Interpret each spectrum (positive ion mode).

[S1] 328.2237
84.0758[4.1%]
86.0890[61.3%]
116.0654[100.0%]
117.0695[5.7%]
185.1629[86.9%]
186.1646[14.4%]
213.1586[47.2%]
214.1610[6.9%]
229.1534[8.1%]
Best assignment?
The ion is C16H30N3O4+. A better scan would help confirm this. Some main peaks are unassigned, so the spectrum may be mixed. Observed at 2.0 min.

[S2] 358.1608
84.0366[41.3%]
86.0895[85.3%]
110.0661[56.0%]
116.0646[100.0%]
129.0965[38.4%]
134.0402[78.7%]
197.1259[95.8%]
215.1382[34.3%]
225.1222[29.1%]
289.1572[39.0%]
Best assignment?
Ion formula probably C15H24N3O7+. A better scan would help confirm this. Some main peaks are unassigned, so the spectrum may be mixed. Observed at 1.9 min.

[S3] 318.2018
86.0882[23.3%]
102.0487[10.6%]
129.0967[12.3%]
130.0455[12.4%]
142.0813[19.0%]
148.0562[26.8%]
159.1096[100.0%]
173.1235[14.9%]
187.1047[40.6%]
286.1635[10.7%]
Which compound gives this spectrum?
C14H28N3O5+; most likely C14H27N3O5 as [M+H]+. No structure assigned. Some main peaks are unassigned, so the spectrum may be mixed. Observed at 2.0 min.

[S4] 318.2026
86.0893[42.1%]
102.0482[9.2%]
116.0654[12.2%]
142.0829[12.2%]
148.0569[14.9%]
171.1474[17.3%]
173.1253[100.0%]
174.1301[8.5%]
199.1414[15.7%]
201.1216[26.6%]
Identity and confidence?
The ion is C14H28N3O5+. A better scan would help confirm this. Some main peaks are unassigned, so the spectrum may be mixed. Observed at 1.9 min.

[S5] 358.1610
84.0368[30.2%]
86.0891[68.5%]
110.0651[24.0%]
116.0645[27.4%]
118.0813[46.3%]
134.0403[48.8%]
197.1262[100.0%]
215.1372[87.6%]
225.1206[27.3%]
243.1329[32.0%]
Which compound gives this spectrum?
Ion formula probably C15H24N3O7+. A better scan would help confirm this. Some main peaks are unassigned, so the spectrum may be mixed. Observed at 1.9 min.

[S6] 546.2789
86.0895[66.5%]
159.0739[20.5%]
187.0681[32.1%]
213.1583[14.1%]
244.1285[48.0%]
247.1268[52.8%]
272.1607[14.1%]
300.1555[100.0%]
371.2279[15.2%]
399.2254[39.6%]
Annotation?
C23H40N5O10+; most likely C23H39N5O10 as [M+H]+. No structure assigned. A better scan would help confirm this. Estimated probability 0.92. Observed at 2.1 min.
Assigned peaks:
  300.1555 = C13H22N3O5+
  272.1607 = C12H22N3O4+
  244.1285 = C10H18N3O4+
  213.1583 = C11H21N2O2+

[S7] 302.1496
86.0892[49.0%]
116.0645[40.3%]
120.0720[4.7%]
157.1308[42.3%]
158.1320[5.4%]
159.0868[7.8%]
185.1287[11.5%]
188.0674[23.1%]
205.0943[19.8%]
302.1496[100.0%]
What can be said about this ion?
Ion formula probably C16H20N3O3+. A better scan would help confirm this. Some main peaks are unassigned, so the spectrum may be mixed. Observed at 2.0 min.

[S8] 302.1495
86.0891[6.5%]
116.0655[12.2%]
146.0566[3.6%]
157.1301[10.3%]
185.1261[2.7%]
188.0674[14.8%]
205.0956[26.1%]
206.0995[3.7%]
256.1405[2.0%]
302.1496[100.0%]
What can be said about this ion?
Ion formula probably C16H20N3O3+. A better scan would help confirm this. Observed at 1.9 min.

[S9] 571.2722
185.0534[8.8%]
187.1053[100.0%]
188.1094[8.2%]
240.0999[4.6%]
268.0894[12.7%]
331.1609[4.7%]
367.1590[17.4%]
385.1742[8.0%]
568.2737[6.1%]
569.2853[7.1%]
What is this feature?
C24H39N6O10+; most likely C24H38N6O10 as [M+H]+. No structure assigned. Estimated probability 0.79. Observed at 1.9 min.
Assigned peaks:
  385.1742 = C21H25N2O5+ loss of C3H14N4O5

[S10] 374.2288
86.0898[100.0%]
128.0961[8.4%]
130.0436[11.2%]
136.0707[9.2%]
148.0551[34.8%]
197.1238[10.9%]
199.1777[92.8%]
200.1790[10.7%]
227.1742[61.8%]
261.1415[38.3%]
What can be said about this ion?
Ion formula probably C17H32N3O6+. A better scan would help confirm this. Some main peaks are unassigned, so the spectrum may be mixed. Observed at 2.0 min.

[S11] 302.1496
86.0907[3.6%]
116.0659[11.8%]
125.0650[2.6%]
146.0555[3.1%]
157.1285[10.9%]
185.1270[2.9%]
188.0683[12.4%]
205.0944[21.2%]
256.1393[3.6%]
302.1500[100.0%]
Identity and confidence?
The ion is C16H20N3O3+. A better scan would help confirm this. Observed at 1.9 min.

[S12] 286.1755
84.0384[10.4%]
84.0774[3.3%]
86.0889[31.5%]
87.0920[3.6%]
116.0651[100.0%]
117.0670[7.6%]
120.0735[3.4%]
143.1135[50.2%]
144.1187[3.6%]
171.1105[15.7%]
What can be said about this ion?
C13H24N3O4+; most likely C13H23N3O4 as [M+H]+. No structure assigned. Some main peaks are unassigned, so the spectrum may be mixed. Observed at 2.0 min.

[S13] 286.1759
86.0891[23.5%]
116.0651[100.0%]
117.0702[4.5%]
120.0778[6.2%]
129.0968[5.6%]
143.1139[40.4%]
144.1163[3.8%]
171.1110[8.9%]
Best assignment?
C13H24N3O4+; most likely C13H23N3O4 as [M+H]+. No structure assigned. Some main peaks are unassigned, so the spectrum may be mixed. Observed at 2.0 min.

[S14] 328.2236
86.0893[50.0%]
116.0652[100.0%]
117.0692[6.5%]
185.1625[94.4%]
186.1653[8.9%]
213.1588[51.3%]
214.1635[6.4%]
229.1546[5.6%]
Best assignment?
The ion is C16H30N3O4+. A better scan would help confirm this. Some main peaks are unassigned, so the spectrum may be mixed. Observed at 2.1 min.

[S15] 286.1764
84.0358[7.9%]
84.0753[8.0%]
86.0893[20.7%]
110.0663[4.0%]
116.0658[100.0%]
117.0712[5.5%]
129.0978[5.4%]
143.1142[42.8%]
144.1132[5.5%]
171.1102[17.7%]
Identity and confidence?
C13H24N3O4+; most likely C13H23N3O4 as [M+H]+. No structure assigned. Some main peaks are unassigned, so the spectrum may be mixed. Observed at 2.0 min.

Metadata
Organism listed for the study: Homo sapiens
Acquired on: maXis
Setting: aerobic
Method: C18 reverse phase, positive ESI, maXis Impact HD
Extract: SPE, 100% methanol elution
Medium: tryptic soy broth
Material: culture supernatant
Study: HMP cultures full set
Accession: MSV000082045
